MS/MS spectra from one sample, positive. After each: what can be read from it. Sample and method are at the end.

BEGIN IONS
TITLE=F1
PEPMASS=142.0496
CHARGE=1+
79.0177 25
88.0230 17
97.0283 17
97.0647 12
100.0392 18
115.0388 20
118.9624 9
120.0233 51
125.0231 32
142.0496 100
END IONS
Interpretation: Tentative composition C6H8NO3+. tR 3.3 min.

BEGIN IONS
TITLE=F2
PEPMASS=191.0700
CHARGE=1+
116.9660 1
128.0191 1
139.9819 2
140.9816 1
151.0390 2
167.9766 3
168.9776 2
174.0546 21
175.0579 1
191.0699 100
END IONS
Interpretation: Tentative composition C11H11O3+. This scan alone may not settle the call. tR 3.3 min.

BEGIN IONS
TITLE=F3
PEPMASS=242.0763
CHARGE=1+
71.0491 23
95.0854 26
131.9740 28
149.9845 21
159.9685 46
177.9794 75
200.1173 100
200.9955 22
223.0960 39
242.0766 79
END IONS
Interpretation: Small ions: 71.0491 C4H7O+. No formula scored well. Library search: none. tR 3.3 min.

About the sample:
Acquired on: Q Exactive
Method: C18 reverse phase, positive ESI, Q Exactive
Run type: blank
Project: Chemical and Genetic Fungal Diversity
